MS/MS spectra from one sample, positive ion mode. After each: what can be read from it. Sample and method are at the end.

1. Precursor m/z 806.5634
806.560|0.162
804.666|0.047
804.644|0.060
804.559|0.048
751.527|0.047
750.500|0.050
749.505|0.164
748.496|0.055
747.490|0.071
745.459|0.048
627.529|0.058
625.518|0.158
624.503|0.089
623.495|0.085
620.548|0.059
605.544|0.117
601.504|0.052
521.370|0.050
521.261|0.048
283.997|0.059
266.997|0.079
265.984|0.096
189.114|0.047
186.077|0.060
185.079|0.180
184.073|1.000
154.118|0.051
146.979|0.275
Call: Best ion formula, uncertain: C46H81NO8P+. Eluted at 9.0 min.
Assigned peaks: 521.261 C28H42O7P+ | 747.490 C43H72O8P+ (loss of C3H9N) | 749.505 C43H74O8P+ (loss of C3H7N) | 750.500 C42H73NO8P+ (loss of C4H8) | 751.527 C43H76O8P+ (loss of C3H5N) | 806.560 precursor

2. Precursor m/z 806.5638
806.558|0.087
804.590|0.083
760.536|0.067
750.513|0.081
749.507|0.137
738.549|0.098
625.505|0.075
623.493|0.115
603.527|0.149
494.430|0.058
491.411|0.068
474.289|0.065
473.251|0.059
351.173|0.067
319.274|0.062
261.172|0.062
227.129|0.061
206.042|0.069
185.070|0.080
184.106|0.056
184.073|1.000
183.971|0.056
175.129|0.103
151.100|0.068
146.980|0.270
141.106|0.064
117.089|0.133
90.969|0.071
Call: A weak lead: PC 38:6, C46H80NO8P, [M+H]+. Eluted at 9.7 min.
Assigned peaks: 206.042 C3H13NO7P+ | 227.129 C12H19O4+ | 749.507 C43H74O8P+ (loss of C3H7N) | 806.558 precursor

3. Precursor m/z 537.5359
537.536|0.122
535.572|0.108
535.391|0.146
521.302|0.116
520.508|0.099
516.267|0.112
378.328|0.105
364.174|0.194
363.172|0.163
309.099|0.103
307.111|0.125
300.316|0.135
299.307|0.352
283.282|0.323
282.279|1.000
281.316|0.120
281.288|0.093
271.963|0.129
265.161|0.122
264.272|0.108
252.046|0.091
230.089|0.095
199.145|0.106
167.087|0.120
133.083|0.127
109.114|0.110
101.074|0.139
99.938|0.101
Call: Best ion formula, uncertain: C34H69N2O2+. Some main peaks are unassigned, so the spectrum may be mixed. Eluted at 9.5 min.

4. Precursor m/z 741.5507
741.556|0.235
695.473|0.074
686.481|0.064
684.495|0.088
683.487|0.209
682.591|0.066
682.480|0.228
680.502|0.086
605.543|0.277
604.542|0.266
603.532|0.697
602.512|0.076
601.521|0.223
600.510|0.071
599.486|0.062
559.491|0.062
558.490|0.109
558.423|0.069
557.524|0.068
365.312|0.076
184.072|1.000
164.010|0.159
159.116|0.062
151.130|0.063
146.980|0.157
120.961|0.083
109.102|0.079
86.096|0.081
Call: Likely formula C41H74NO7P ([M+NH4]+, ion C41H78N2O7P+). Eluted at 8.4 min.
Assigned peaks: 86.096 C5H12N+ | 109.102 C8H13+ | 159.116 C12H15+ | 164.010 C4H7NO4P+ | 365.312 C22H41N2O2+ | 558.423 C31H61NO5P+ (loss of C10H17NO2) | 600.510 C35H71NO4P+ (loss of C6H7NO3) | 602.512 C38H68NO4+ (loss of C3H10NO3P) | 604.542 C35H75NO4P+ (loss of C6H3NO3) | 680.502 C39H71NO6P+ (loss of C2H7NO) | 682.480 C38H69NO7P+ (loss of C3H9N) | 684.495 C38H71NO7P+ (loss of C3H7N) | 741.556 precursor

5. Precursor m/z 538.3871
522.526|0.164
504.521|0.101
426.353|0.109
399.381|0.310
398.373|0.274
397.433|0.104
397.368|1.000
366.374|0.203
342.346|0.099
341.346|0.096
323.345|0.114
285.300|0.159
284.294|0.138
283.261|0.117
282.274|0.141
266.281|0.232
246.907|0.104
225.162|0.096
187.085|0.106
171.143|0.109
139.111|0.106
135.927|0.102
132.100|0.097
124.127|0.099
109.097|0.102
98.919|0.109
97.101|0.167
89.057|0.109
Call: Best ion formula, uncertain: C27H57NO7P+. Likely class: Glycerophospholipids. Eluted at 7.9 min.
Assigned peaks: 97.101 C7H13+ | 139.111 C9H15O+ | 266.281 C18H36N+ | 283.261 C18H35O2+ | 284.294 C18H38NO+ | 366.374 C24H48NO+ (loss of C3H9O6P) | 397.368 C25H49O3+ (loss of C2H8NO4P) | 399.381 C25H51O3+ (loss of C2H6NO4P) | 426.353 C25H48NO4+ (loss of C2H9O3P)

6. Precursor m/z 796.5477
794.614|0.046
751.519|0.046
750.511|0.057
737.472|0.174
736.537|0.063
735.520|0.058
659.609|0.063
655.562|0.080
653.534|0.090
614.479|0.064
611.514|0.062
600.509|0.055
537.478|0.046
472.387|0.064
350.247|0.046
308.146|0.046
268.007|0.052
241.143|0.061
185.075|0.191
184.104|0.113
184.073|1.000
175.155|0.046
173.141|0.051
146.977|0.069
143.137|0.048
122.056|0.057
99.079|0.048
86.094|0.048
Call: Likely the lipid PC 36:5;O (C44H78NO9P, [M+H]+). Eluted at 7.9 min.
Assigned peaks: 99.079 C6H11O+ | 241.143 C13H21O4+ | 472.387 C27H55NO3P+ | 611.514 C37H72O4P+ (loss of C7H7NO5) | 655.562 C43H75O4+ (loss of CH4NO5P) | 737.472 C41H70O9P+ (loss of C3H9N) | 751.519 C43H76O8P+ (loss of CH3NO)

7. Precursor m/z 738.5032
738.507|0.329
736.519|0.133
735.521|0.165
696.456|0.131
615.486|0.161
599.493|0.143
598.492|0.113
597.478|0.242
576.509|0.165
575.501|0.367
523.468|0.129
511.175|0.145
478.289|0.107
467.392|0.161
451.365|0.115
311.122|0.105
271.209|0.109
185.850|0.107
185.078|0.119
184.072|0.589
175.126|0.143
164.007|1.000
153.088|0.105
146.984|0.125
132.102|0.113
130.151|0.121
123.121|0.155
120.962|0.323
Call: Best ion formula, uncertain: C39H74NNaO8P+. Eluted at 10.3 min.
Assigned peaks: 132.102 C6H14NO2+ | 146.984 C4H4O4P+ | 153.088 C7H14NaO2+ | 164.007 C2H8NNaO4P+ | 185.078 C7H14NaO4+ | 696.456 C36H68NNaO8P+ (loss of C3H6) | 738.507 precursor

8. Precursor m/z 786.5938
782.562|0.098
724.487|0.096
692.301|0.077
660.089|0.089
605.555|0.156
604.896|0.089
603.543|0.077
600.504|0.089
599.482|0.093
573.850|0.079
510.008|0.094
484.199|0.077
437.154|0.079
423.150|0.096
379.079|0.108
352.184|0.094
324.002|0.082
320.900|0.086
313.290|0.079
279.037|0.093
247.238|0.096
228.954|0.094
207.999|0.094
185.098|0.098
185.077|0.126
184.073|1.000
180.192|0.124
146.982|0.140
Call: Best ion formula, uncertain: C44H85NO8P+. This scan alone may not settle the call. Eluted at 5.5 min.
Assigned peaks: 207.999 C5H7NO6P+ | 313.290 C23H37+

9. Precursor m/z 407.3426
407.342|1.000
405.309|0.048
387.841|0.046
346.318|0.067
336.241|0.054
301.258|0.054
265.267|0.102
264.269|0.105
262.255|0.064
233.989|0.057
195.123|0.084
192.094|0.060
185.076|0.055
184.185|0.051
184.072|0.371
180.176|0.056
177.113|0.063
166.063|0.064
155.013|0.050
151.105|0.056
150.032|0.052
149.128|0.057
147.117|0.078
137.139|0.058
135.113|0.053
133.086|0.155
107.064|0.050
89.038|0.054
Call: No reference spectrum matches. Formula: undetermined. Small ions: 147.117 C11H15+, 89.038 C7H5+. Eluted at 7.7 min.

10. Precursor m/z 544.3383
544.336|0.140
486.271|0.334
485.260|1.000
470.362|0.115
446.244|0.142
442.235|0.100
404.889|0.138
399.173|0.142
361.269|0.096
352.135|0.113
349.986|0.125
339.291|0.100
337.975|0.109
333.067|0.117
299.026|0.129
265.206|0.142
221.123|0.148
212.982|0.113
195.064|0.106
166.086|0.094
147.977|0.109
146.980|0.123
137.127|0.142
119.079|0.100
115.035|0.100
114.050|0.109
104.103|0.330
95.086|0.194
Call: A weak lead: LPC 18:1, C26H52NO7P, [M+Na]+. Eluted at 6.1 min.
Assigned peaks: 95.086 C7H11+ | 115.035 C3H8NaO3+ | 147.977 CH4NNaO4P+ | 166.086 C9H12NO2+ | 195.064 C10H11O4+ | 361.269 C21H38NaO3+ (loss of C5H14NO4P) | 442.235 C20H38NNaO6P+ (loss of C6H14O) | 485.260 C23H43NaO7P+ (loss of C3H9N) | 544.336 precursor

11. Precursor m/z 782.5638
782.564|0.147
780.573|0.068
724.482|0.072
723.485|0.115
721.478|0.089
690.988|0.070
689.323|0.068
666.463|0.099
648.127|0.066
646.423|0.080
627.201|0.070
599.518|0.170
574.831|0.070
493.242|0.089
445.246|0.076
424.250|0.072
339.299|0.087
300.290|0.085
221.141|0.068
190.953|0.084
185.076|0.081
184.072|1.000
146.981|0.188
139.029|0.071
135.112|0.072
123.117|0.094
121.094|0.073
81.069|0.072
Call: A weak lead: PC 36:4, C44H80NO8P, [M+H]+. Eluted at 6.4 min.
Assigned peaks: 81.069 C6H9+ | 123.117 C9H15+ | 300.290 C18H38NO2+ | 666.463 C41H65NO4P+ (loss of C3H16O4) | 782.564 precursor

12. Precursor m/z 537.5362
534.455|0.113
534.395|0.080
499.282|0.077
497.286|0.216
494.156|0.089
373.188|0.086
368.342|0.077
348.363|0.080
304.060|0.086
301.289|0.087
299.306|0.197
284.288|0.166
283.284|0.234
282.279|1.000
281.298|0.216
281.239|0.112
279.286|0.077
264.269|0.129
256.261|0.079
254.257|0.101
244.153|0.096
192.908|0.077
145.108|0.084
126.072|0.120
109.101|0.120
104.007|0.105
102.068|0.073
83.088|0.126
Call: Best ion formula, uncertain: C34H69N2O2+. Eluted at 10.2 min.

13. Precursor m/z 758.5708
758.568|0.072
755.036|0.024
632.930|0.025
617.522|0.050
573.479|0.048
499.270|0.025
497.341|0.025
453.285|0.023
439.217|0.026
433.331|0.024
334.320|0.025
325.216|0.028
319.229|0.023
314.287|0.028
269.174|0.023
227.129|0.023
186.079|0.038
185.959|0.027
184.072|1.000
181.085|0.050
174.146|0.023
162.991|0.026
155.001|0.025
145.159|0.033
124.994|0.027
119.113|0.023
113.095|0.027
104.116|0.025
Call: Likely formula C42H80NO8P ([M+H]+, ion C42H81NO8P+). Eluted at 11.5 min.
Assigned peaks: 181.085 C10H13O3+ | 617.522 C36H74O5P+ (loss of C6H7NO3) | 758.568 precursor

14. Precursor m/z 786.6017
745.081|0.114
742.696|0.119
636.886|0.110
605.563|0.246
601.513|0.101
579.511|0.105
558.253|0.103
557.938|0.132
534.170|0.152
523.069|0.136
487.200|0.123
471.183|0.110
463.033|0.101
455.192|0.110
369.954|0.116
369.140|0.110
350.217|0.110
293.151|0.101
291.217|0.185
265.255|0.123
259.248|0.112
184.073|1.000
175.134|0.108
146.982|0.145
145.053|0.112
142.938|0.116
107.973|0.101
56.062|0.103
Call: Best ion formula, uncertain: C44H85NO8P+. Eluted at 5.5 min.

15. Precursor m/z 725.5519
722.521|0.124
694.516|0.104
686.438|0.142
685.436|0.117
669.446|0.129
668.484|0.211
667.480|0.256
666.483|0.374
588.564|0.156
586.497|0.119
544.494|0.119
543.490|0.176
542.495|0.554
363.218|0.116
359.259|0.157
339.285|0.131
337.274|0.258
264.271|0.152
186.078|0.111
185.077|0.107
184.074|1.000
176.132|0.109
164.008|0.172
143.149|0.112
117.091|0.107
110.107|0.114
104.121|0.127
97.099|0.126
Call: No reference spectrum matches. Formula: undetermined. Small ions: 117.091 C6H13O2+. Eluted at 8.6 min.

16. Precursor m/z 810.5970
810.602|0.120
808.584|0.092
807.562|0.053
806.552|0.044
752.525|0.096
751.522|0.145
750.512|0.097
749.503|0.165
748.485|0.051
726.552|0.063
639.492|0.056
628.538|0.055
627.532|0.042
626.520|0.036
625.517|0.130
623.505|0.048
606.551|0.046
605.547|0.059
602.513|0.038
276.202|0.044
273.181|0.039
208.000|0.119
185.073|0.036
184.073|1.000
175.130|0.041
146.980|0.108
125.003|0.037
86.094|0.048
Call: Likely formula C46H84NO8P ([M+H]+, ion C46H85NO8P+). Likely class: Glycerophospholipids. Eluted at 9.5 min.
Assigned peaks: 208.000 C5H7NO6P+ | 605.547 C39H73O4+ | 606.551 C35H77NO4P+ | 627.532 C41H71O4+ (loss of C5H14NO4P) | 639.492 C34H72O8P+ (loss of C12H13N) | 726.552 C45H77NO4P+ (loss of CH8O4) | 751.522 C43H76O8P+ (loss of C3H9N) | 752.525 C42H75NO8P+ (loss of C4H10) | 810.602 precursor

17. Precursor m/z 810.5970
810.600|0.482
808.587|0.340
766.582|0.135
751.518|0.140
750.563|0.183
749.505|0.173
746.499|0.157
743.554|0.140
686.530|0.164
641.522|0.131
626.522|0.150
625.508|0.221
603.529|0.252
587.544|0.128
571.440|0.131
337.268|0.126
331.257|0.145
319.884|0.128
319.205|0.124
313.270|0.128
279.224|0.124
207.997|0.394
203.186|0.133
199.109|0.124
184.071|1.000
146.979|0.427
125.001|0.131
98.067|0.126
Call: Likely the lipid PC 38:4 (C46H84NO8P, [M+H]+). Eluted at 10.8 min.

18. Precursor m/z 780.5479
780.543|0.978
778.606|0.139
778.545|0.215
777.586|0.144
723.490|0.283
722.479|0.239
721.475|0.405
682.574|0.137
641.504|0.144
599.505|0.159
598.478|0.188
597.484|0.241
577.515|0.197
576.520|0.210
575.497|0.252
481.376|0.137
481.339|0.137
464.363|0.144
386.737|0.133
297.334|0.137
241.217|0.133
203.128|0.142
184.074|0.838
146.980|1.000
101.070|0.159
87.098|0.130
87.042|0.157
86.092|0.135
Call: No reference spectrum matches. Formula: undetermined. Neutral losses: C3H9N to 721.475, H3PO4 to 682.574. Small ions: 101.070 C4H9N2O+, 87.042 C4H7O2+. Eluted at 10.5 min.

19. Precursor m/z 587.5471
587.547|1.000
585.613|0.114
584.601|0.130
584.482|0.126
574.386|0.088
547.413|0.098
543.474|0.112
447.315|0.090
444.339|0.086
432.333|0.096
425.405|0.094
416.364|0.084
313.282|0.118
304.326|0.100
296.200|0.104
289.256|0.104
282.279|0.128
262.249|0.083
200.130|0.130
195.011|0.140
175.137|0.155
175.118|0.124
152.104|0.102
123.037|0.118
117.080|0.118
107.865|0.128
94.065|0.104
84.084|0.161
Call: Best ion formula, uncertain: C36H72N2NaO2+. This ion alone may not settle the call. Eluted at 10.5 min.

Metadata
Organism listed for the study: Homo sapiens
Instrument: maXis
Preparation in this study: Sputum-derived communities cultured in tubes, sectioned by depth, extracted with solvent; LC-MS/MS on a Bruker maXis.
Material: sputum culture section
Treatment: tobramycin
Title: 3D WinCF Tubes
Tags: cystic fibrosis
